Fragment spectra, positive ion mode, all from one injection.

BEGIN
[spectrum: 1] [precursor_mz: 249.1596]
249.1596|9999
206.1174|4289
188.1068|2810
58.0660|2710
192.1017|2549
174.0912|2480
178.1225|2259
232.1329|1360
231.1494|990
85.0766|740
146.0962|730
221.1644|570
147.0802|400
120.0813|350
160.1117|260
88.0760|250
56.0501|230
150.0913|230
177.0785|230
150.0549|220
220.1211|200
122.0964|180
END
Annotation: Likely formula C14H20N2O2 ([M+H]+, ion C14H21N2O2+). CE 27.5.
Fragment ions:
- 249.1596 C14H21N2O2+ precursor
- 232.1329 C14H18NO2+
- 231.1494 C14H19N2O+
- 221.1644 C13H21N2O+
- 206.1174 C12H16NO2+
- 192.1017 C11H14NO2+
- 188.1068 C12H14NO+
- 178.1225 C11H16NO+
- 174.0912 C11H12NO+
- 160.1117 C11H14N+
- 150.0913 C9H12NO+
- 150.0549 C8H8NO2+
- 147.0802 C10H11O+
- 146.0962 C10H12N+
- 122.0964 C8H12N+
- 120.0813 C8H10N+
- 88.0760 C4H10NO+
- 85.0766 C4H9N2+
- 58.0660 C3H8N+
- 56.0501 C3H6N+

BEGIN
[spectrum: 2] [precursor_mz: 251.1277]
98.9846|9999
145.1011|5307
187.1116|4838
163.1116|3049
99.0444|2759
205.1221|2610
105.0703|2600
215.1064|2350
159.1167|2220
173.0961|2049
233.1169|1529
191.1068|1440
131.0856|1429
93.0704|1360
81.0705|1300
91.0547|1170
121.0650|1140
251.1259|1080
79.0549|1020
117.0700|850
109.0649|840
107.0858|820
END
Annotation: Composition C14H19O4+; not identified further. CE 27.5.
Fragment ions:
- 251.1259 C14H19O4+ precursor
- 233.1169 C14H17O3+
- 215.1064 C14H15O2+
- 205.1221 C13H17O2+
- 191.1068 C12H15O2+
- 187.1116 C13H15O+
- 173.0961 C12H13O+
- 163.1116 C11H15O+
- 159.1167 C12H15+
- 145.1011 C11H13+
- 131.0856 C10H11+
- 121.0650 C8H9O+
- 117.0700 C9H9+
- 109.0649 C7H9O+
- 107.0858 C8H11+
- 105.0703 C8H9+
- 99.0444 C5H7O2+
- 93.0704 C7H9+
- 91.0547 C7H7+
- 81.0705 C6H9+
- 79.0549 C6H7+

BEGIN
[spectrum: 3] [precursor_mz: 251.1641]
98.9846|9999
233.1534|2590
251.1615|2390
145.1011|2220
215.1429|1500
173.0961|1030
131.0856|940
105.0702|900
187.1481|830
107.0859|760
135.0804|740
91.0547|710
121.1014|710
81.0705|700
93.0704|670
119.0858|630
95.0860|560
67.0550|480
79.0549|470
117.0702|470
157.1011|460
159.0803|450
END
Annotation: Composition C15H23O3+; not identified further. Some main peaks are unassigned, so the spectrum may be mixed. CE 27.5.

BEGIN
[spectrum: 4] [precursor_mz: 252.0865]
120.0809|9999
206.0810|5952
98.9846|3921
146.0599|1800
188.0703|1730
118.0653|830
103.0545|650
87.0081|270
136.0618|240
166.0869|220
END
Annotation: Likely n-carboxyacetyl-d-phenylalanine, O=C(O)CC(=O)NC(Cc1ccccc1)C(=O)O (C12H13NO5, [M+H]+). CE 27.5.
Possible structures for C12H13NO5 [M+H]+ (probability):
- n-carboxyacetyl-d-phenylalanine, O=C(O)CC(=O)NC(Cc1ccccc1)C(=O)O 0.74
- something else 0.26
Fragment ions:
- 206.0810 C11H12NO3+
- 188.0703 C11H10NO2+
- 146.0599 C9H8NO+
- 120.0809 C8H10N+ phenylalanine immonium
- 118.0653 C8H8N+
- 103.0545 C8H7+

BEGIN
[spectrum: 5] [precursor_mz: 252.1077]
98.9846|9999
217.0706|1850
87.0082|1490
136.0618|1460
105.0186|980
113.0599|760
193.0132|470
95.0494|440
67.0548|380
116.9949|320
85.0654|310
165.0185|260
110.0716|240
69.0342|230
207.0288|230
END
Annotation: Likely formula C9H14O7 ([M+NH4]+, ion C9H18NO7+). Some main peaks are unassigned, so the spectrum may be mixed. CE 27.5.

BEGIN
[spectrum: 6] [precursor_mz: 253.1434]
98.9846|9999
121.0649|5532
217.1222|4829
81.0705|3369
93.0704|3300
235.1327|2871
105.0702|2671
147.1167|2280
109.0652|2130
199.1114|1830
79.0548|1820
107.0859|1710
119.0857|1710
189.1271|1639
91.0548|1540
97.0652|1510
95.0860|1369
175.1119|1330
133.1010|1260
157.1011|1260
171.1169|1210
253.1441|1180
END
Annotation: Composition C14H21O4+; not identified further. CE 27.5.
Fragment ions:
- 253.1441 C14H21O4+ precursor
- 235.1327 C14H19O3+
- 217.1222 C14H17O2+
- 199.1114 C14H15O+
- 189.1271 C13H17O+
- 175.1119 C12H15O+
- 171.1169 C13H15+
- 157.1011 C12H13+
- 147.1167 C11H15+
- 133.1010 C10H13+
- 121.0649 C8H9O+
- 119.0857 C9H11+
- 109.0652 C7H9O+
- 107.0859 C8H11+
- 105.0702 C8H9+
- 97.0652 C6H9O+
- 95.0860 C7H11+
- 93.0704 C7H9+
- 91.0548 C7H7+
- 81.0705 C6H9+
- 79.0548 C6H7+

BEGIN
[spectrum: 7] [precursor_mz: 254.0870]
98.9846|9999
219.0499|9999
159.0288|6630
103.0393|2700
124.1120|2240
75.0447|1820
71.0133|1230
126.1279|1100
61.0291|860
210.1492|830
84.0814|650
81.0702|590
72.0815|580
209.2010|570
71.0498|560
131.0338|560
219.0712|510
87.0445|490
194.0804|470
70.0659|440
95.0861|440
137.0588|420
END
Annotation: Tentative composition C8H16NO8+. The call may need more than this one scan. CE 27.5.
Fragment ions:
- 219.0499 C8H11O7+
- 159.0288 C6H7O5+
- 131.0338 C5H7O4+
- 103.0393 C4H7O3+
- 95.0861 C7H11+
- 87.0445 C4H7O2+
- 81.0702 C6H9+
- 75.0447 C3H7O2+
- 71.0498 C4H7O+
- 71.0133 C3H3O2+
- 61.0291 C2H5O2+

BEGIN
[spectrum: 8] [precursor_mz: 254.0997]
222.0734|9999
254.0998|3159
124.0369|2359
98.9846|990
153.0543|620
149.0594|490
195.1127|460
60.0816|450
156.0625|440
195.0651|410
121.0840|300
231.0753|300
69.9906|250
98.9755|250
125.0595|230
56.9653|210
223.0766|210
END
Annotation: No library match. Ranked ion formulas (unconfirmed): C10H17NNaO5+ (score 0.08, explains 64%). Neutral losses: CH4O to 222.0734. CE 27.5.

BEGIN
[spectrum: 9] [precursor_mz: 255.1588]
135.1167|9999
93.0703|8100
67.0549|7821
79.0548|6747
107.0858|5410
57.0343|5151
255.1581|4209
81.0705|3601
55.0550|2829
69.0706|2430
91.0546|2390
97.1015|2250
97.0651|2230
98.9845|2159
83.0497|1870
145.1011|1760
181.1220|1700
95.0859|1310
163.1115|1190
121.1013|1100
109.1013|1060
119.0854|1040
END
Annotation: Likely formula C14H22O4 ([M+H]+, ion C14H23O4+). CE 27.5.
Fragment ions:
- 255.1581 C14H23O4+ precursor
- 181.1220 C11H17O2+
- 163.1115 C11H15O+
- 145.1011 C11H13+
- 135.1167 C10H15+
- 121.1013 C9H13+
- 119.0854 C9H11+
- 109.1013 C8H13+
- 107.0858 C8H11+
- 97.1015 C7H13+
- 97.0651 C6H9O+
- 95.0859 C7H11+
- 93.0703 C7H9+
- 91.0546 C7H7+
- 83.0497 C5H7O+
- 81.0705 C6H9+
- 79.0548 C6H7+
- 69.0706 C5H9+
- 67.0549 C5H7+
- 57.0343 C3H5O+
- 55.0550 C4H7+

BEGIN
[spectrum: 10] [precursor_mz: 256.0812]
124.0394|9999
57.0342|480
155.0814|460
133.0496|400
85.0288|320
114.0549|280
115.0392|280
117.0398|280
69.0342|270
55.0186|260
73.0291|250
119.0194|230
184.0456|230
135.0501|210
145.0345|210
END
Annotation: Likely ribosylnicotinic acid, O=C([O-])c1ccc[n+](C2OC(CO)C(O)C2O)c1 (C11H14NO6, [M]+). CE 27.5.
Possible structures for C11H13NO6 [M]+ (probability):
- ribosylnicotinic acid, O=C([O-])c1ccc[n+](C2OC(CO)C(O)C2O)c1 0.81
- something else 0.19
Fragment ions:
- 133.0496 C5H9O4+ (*C1OC(CO)C(O)C1O)
- 124.0394 C6H6NO2+ (*[n+]1cccc(C(=O)[O-])c1)
- 57.0342 C3H5O+

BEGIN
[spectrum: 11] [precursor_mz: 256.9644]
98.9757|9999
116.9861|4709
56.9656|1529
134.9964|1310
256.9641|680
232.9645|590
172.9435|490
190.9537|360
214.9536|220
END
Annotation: Likely inorganic or metal-containing ion. CE 27.5.

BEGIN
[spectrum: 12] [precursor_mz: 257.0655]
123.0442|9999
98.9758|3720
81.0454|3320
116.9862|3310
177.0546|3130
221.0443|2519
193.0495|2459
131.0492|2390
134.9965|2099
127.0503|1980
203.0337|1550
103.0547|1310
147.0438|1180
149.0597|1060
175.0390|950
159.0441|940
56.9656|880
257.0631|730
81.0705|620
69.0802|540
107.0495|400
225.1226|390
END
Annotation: Tentative composition C11H13O7+. CE 27.5.
Fragment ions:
- 257.0631 C11H13O7+ precursor
- 221.0443 C11H9O5+
- 203.0337 C11H7O4+
- 193.0495 C10H9O4+
- 177.0546 C10H9O3+
- 175.0390 C10H7O3+
- 159.0441 C10H7O2+
- 149.0597 C9H9O2+
- 147.0438 C9H7O2+
- 131.0492 C9H7O+
- 123.0442 C7H7O2+
- 107.0495 C7H7O+
- 103.0547 C8H7+
- 81.0705 C6H9+

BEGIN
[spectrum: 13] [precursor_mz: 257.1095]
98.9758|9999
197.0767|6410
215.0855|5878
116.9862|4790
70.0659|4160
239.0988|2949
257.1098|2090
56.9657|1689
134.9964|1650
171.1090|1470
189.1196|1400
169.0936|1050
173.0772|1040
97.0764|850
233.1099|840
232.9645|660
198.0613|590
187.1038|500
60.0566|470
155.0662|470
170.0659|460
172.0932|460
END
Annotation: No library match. No confident formula. Neutral losses: H2O to 239.0988, C3H2O3 to 171.1090. Fragments with one fitting formula: 97.0764 C5H9N2+. CE 27.5.

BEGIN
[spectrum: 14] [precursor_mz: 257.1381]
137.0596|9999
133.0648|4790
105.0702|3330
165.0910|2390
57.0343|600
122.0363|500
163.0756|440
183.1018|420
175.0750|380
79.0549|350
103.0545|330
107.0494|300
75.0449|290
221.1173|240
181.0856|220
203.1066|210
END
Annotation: Tentatively 2-[4-(3-Hydroxypropyl)-2-methoxyphenoxy]-1,3-propanediol, COc1cc(CCCO)ccc1OC(CO)CO (C13H20O5, [M+H]+). CE 27.5.
Possible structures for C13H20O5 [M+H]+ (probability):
- 2-[4-(3-Hydroxypropyl)-2-methoxyphenoxy]-1,3-propanediol, COc1cc(CCCO)ccc1OC(CO)CO 0.64
- something else 0.36
Fragment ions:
- 183.1018 C10H15O3+
- 165.0910 C10H13O2+
- 163.0756 C10H11O2+
- 137.0596 C8H9O2+
- 133.0648 C9H9O+
- 105.0702 C8H9+
- 57.0343 C3H5O+

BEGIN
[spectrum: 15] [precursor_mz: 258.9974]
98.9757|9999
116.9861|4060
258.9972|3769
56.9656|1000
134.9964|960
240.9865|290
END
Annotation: Likely inorganic or metal-containing ion. CE 27.5.

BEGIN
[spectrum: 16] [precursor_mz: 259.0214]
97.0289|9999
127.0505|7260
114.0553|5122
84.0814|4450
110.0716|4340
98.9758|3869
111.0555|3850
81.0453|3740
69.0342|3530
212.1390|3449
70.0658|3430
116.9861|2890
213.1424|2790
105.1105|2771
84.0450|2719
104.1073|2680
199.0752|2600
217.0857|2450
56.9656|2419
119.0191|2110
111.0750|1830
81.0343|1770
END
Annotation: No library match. No confident formula. Fragments with one fitting formula: 127.0505 C5H7N2O2+, 114.0553 C5H8NO2+, 111.0555 C5H7N2O+, 110.0716 C5H8N3+, 97.0289 C5H5O2+, 84.0450 C4H6NO+, 81.0453 C4H5N2+, 81.0343 C5H5O+, 69.0342 C4H5O+. CE 27.5.

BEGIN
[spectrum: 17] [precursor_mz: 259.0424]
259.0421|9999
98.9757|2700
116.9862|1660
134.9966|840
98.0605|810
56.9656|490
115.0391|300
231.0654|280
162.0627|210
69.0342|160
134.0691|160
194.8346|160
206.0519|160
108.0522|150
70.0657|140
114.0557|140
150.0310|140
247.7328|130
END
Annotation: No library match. No confident formula. Fragments with one fitting formula: 115.0391 C5H7O3+, 69.0342 C4H5O+. CE 27.5.

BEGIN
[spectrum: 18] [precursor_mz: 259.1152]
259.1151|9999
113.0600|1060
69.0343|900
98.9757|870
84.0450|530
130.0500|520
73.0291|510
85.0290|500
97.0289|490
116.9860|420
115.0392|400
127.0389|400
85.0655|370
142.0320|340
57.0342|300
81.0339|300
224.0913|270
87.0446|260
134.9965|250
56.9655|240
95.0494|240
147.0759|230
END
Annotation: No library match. No confident formula. Fragments with one fitting formula: 95.0494 C6H7O+, 87.0446 C4H7O2+, 85.0655 C5H9O+, 84.0450 C4H6NO+, 81.0339 C5H5O+, 73.0291 C3H5O2+, 57.0342 C3H5O+. CE 27.5.

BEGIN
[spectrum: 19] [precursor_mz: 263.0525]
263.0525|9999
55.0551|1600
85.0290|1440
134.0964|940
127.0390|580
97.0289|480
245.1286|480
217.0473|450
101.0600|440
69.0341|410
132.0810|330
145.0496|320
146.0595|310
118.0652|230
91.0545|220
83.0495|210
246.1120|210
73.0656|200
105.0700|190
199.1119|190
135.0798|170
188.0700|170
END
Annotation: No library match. No confident formula. Neutral losses: CH2O2 to 217.0473. Fragments with one fitting formula: 127.0390 C6H7O3+, 105.0700 C8H9+, 101.0600 C5H9O2+, 97.0289 C5H5O2+, 91.0545 C7H7+, 85.0290 C4H5O2+, 83.0495 C5H7O+, 69.0341 C4H5O+. CE 27.5.

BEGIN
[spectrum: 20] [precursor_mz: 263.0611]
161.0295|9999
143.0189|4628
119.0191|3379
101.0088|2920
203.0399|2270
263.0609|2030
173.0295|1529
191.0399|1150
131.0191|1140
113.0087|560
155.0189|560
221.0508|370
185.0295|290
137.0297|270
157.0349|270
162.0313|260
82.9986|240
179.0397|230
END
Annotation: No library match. No confident formula. Neutral losses: C2H4O2 to 203.0399, C5H8O4 to 131.0191, C6H10O5 to 101.0088. CE 27.5.

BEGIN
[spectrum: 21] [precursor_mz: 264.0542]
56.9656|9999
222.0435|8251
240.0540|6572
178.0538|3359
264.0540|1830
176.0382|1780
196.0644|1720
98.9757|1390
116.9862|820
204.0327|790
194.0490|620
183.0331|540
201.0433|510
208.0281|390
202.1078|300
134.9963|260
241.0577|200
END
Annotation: Likely calcium adduct ion: CaC11H14NO4+. CE 27.5.

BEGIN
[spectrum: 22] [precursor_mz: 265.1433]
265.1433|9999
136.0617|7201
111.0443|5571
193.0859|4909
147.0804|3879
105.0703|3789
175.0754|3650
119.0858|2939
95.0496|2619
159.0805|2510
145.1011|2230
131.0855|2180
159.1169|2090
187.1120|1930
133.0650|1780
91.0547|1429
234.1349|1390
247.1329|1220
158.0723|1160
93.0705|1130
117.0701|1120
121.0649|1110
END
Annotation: Composition C15H21O4+; not identified further. CE 27.5.
Fragment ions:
- 265.1433 C15H21O4+ precursor
- 247.1329 C15H19O3+
- 193.0859 C11H13O3+
- 187.1120 C13H15O+
- 175.0754 C11H11O2+
- 159.1169 C12H15+
- 159.0805 C11H11O+
- 158.0723 C11H10O+•
- 147.0804 C10H11O+
- 145.1011 C11H13+
- 133.0650 C9H9O+
- 131.0855 C10H11+
- 121.0649 C8H9O+
- 119.0858 C9H11+
- 117.0701 C9H9+
- 111.0443 C6H7O2+
- 105.0703 C8H9+
- 95.0496 C6H7O+
- 93.0705 C7H9+
- 91.0547 C7H7+

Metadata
Species named by the depositors: Stachyurus yunnanensis
MS platform: Q Exactive
Data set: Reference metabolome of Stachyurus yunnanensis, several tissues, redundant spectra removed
